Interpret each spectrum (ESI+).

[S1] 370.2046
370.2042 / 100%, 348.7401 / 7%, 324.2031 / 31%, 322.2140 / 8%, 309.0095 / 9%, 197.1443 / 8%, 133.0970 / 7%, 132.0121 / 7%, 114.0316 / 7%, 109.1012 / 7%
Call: The ion is C19H32NO4S+. This scan alone may not settle the call. Eluted at 4.9 min.

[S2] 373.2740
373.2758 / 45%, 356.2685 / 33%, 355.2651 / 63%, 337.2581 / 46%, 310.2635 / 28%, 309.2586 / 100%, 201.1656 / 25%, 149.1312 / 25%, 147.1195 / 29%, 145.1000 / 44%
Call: The ion is C24H37O3+. Eluted at 5.2 min.

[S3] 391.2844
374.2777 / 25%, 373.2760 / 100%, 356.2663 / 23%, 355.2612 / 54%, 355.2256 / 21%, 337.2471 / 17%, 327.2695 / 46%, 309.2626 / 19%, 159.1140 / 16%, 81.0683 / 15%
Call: The ion is C24H39O4+. This scan alone may not settle the call. Eluted at 5.0 min.

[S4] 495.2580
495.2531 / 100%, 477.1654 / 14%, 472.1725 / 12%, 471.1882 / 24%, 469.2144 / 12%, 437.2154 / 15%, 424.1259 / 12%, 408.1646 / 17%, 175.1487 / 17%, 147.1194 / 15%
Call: Best ion formula, uncertain: C24H40NaO9+. This scan alone may not settle the call. Eluted at 5.4 min.

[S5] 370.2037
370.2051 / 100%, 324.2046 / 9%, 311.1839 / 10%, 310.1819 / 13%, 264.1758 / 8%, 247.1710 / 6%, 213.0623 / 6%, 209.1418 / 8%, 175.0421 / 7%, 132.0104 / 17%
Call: Best ion formula, uncertain: C19H32NO4S+. This scan alone may not settle the call. Eluted at 4.8 min.

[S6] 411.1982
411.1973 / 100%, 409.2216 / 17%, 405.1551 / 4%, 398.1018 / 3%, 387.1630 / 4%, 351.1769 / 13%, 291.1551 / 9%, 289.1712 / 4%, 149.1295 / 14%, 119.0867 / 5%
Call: Best ion formula, uncertain: C19H32NaO8+. Eluted at 5.3 min.

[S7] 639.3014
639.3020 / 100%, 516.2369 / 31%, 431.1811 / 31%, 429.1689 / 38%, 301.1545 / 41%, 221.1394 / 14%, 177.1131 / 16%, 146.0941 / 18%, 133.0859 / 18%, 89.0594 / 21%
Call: Fragments with one fitting formula: 89.0594 C4H9O2+. Formula: undetermined. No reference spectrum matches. Eluted at 4.8 min.

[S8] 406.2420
330.2043 / 10%, 329.1978 / 37%, 269.1716 / 10%, 183.1740 / 16% "C12H23O+", 178.1696 / 10%, 173.1403 / 9%, 150.1353 / 23%, 149.1316 / 100% "C11H17+", 145.0101 / 8%, 82.0711 / 10%
Call: Best ion formula, uncertain: C19H36NO8+. This scan alone may not settle the call. Eluted at 5.3 min.

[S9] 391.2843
391.2826 / 25% "precursor", 374.2777 / 26%, 373.2741 / 100% "C24H37O3+ (H2O lost)", 356.2653 / 25%, 355.2632 / 100% "C24H35O2+ (2 H2O lost)", 337.2527 / 19% "C24H33O+ (3 H2O lost)", 310.2612 / 15%, 309.2581 / 78%, 215.1790 / 9% "C16H23+", 145.1009 / 18% "C11H13+"
Call: Tentatively 12-Ketolithocholic acid, CC(CCC(=O)O)C1CCC2C3CCC4CC(O)CCC4(C)C3CC(=O)C12C (C24H38O4, [M+H]+). Eluted at 5.2 min.
Chance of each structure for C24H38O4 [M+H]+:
- 12-Ketolithocholic acid, CC(CCC(=O)O)C1CCC2C3CCC4CC(O)CCC4(C)C3CC(=O)C12C 0.60
- CC(CCC(=O)O)C1CCC2C3CCC4CCCCC4(C)C3C(=O)C(O)C12C 0.07
- 3beta-Hydroxy-11-oxo-5beta-cholan-24-oic Acid, CC(CCC(=O)O)C1CCC2C3CCC4CC(O)CCC4(C)C3C(=O)CC12C 0.04
- 3a,7k-chenodeoxy-cholic-acid, CC(CCC(=O)O)C1CCC2C3C(=O)CC4CC(O)CCC4(C)C3CCC12C 0.04
- 7beta-Hydroxy-12-oxo-5beta-cholan-24-oic Acid, CC(CCC(=O)O)C1CCC2C3C(O)CC4CCCCC4(C)C3CC(=O)C12C 0.04
- something else 0.21

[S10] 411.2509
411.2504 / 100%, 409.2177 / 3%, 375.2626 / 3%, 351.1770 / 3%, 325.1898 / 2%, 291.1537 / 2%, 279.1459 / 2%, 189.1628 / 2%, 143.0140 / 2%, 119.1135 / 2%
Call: Best ion formula, uncertain: C24H36NaO4+. This scan alone may not settle the call. Eluted at 5.3 min.

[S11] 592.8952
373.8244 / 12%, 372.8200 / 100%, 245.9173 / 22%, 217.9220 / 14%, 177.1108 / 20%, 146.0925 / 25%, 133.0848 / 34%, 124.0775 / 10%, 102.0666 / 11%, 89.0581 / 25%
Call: Reads as inorganic or metal-containing ion. This scan alone may not settle the call. Eluted at 4.8 min.

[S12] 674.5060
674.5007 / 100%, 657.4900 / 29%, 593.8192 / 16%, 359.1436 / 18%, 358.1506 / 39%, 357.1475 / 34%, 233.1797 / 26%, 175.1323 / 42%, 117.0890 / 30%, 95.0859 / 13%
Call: Best ion formula, uncertain: C33H72NO12+. This scan alone may not settle the call. Eluted at 5.4 min.

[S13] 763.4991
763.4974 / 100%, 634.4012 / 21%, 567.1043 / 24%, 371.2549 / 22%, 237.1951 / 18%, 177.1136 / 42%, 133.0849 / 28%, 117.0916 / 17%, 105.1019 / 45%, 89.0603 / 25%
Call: Fragments with one fitting formula: 105.1019 C4H13N2O+. Formula: undetermined. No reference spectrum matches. Eluted at 4.8 min.

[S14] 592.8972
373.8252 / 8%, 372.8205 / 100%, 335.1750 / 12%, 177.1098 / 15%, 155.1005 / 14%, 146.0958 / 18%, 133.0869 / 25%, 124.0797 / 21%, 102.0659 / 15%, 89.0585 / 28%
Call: Reads as inorganic or metal-containing ion. This scan alone may not settle the call. Eluted at 4.8 min.

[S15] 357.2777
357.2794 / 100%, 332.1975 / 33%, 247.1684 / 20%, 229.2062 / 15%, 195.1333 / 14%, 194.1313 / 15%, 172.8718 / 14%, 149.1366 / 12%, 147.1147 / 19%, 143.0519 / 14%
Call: The ion is C24H37O2+. This scan alone may not settle the call. Eluted at 5.5 min.

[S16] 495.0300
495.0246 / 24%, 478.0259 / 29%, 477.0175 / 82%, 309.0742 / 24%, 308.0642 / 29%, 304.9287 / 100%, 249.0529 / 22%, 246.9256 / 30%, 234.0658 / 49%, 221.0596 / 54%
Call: Precursor loses H2O to 477.0175. Formula: undetermined. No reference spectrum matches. Eluted at 5.1 min.

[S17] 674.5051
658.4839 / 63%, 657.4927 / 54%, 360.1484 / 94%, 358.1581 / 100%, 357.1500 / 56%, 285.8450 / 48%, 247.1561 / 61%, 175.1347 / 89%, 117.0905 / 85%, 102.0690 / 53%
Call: The ion is C33H72NO12+. This scan alone may not settle the call. Eluted at 5.4 min.

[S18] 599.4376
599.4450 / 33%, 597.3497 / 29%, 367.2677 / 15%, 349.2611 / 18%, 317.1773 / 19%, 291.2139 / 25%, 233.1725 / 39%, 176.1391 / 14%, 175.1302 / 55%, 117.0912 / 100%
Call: Tentatively PPG (10), CC(O)COC(C)COC(C)COC(C)COC(C)COC(C)COC(C)COC(C)COC(C)COC(C)CO (C30H62O11, [M+H]+). Eluted at 5.1 min.

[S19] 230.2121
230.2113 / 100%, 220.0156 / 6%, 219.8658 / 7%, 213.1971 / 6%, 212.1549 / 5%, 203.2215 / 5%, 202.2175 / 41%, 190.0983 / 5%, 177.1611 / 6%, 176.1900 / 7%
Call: The ion is C13H28NO2+. This scan alone may not settle the call. Eluted at 5.3 min.

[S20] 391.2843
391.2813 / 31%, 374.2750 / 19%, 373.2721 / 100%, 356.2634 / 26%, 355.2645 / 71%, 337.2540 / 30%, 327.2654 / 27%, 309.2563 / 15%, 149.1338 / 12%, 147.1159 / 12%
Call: Tentatively 12-Ketolithocholic acid, CC(CCC(=O)O)C1CCC2C3CCC4CC(O)CCC4(C)C3CC(=O)C12C (C24H38O4, [M+H]+). Eluted at 5.0 min.

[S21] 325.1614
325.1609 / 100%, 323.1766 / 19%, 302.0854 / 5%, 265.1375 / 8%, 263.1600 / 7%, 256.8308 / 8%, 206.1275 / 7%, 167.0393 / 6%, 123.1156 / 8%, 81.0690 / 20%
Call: Best ion formula, uncertain: C15H26NaO6+. Eluted at 5.2 min.

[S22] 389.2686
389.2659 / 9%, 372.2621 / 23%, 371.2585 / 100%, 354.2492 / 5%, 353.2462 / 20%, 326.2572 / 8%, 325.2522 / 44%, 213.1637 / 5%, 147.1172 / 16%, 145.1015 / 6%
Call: The ion is C24H37O4+. This scan alone may not settle the call. Eluted at 5.3 min.

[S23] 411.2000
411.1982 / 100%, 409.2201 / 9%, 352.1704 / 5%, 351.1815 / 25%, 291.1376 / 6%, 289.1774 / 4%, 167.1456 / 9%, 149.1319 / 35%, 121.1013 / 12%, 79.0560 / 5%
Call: The ion is C19H32NaO8+. This scan alone may not settle the call. Eluted at 5.4 min.

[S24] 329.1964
304.0782 / 9%, 167.1514 / 10%, 155.9762 / 10%, 150.1352 / 15%, 149.1323 / 100% "C11H17+", 147.1194 / 7%, 127.0769 / 7%, 121.1003 / 14% "C9H13+", 107.0865 / 14%, 95.0867 / 8%
Call: Likely formula C17H28O6 ([M+H]+, ion C17H29O6+). Likely class: Carboxylic acids and derivatives. This scan alone may not settle the call. Eluted at 5.3 min.

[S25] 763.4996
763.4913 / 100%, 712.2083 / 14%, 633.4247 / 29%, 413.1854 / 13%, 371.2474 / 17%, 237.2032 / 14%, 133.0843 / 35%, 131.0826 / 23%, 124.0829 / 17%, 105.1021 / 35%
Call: Fragments with one fitting formula: 105.1021 C4H13N2O+. Formula: undetermined. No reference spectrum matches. Eluted at 4.7 min.

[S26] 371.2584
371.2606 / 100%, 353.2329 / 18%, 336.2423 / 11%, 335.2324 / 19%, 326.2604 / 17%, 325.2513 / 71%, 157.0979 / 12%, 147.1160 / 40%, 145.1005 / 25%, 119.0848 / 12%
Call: Precursor loses CH2O2 to 325.2513. Formula candidates: C24H35O3+, score 0.71. If C24H35O3+: main product ions: 325.2513 C23H33O+, 147.1160 C11H15+, 145.1005 C11H13+, 119.0848 C9H11+. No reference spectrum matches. Eluted at 5.2 min.

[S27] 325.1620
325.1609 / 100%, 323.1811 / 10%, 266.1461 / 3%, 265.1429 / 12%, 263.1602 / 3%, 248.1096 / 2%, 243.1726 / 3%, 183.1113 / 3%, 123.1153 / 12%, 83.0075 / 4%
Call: Best ion formula, uncertain: C15H26NaO6+. This scan alone may not settle the call. Eluted at 5.1 min.

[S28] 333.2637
297.2400 / 29% "C18H33O3+ (2 H2O lost)", 280.2338 / 27%, 279.2315 / 100% "C18H31O2+ (3 H2O lost)", 201.1492 / 38%, 137.1322 / 15% "C10H17+", 133.0995 / 18%, 127.1136 / 16%, 113.0973 / 17%, 95.0859 / 24% "C7H11+", 81.0696 / 27% "C6H9+"
Call: The ion is C18H37O5+. This scan alone may not settle the call. Eluted at 4.9 min.
Chance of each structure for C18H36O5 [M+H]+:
- Isophloionolic acid, O=C(O)CCCCCCCC(O)C(O)CCCCCCCCO 0.13
- 9,10,13-trihydroxystearic acid, CCCCCC(O)CCC(O)C(O)CCCCCCCC(=O)O 0.04
- 9,10,12-trihydroxyoctadecanoic acid, CCCCCCC(O)CC(O)C(O)CCCCCCCC(=O)O 0.03
- something else 0.80

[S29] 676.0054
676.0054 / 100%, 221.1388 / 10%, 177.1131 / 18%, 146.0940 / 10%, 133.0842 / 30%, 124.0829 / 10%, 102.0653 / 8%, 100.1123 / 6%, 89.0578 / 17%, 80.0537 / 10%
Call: Fragments with one fitting formula: 102.0653 C3H8N3O+, 100.1123 C6H14N+. Formula: undetermined. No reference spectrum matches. Eluted at 4.8 min.

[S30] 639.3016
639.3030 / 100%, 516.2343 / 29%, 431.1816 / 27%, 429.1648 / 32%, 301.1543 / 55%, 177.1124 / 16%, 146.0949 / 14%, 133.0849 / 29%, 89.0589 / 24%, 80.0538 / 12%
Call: Fragments with one fitting formula: 89.0589 C4H9O2+. Formula: undetermined. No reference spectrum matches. Eluted at 4.8 min.

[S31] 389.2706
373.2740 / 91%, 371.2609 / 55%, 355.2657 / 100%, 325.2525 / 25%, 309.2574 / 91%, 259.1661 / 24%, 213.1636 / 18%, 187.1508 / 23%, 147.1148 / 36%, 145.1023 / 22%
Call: Best ion formula, uncertain: C24H37O4+. This scan alone may not settle the call. Eluted at 5.2 min.

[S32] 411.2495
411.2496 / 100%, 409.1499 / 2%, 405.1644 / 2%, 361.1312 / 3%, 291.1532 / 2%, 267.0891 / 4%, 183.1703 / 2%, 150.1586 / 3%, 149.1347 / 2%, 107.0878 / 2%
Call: Best ion formula, uncertain: C24H36NaO4+. This scan alone may not settle the call. Eluted at 5.2 min.

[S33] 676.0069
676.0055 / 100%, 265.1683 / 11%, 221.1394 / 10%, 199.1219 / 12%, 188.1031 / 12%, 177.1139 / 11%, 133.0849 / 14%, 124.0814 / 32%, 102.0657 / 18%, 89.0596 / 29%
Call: Fragments with one fitting formula: 102.0657 C3H8N3O+, 89.0596 C4H9O2+. Formula: undetermined. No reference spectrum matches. Eluted at 4.8 min.

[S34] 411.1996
411.1992 / 100% "precursor", 409.2120 / 6%, 405.1562 / 5%, 388.4104 / 3%, 352.1812 / 4%, 351.1769 / 15% "C17H28NaO6+ (C2H4O2 lost)", 291.1599 / 3%, 149.1318 / 18% "C11H17+", 107.0852 / 3% "C8H11+", 93.0678 / 3%
Call: Best ion formula, uncertain: C19H32NaO8+. This scan alone may not settle the call. Eluted at 5.3 min.

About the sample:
Sample origin: Homo sapiens
Acquired on: maXis
Study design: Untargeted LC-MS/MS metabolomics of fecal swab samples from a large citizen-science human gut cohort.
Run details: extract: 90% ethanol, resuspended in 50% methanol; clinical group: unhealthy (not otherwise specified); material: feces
Title: AmericanGut3K dataset
Keywords: Fecal
MassIVE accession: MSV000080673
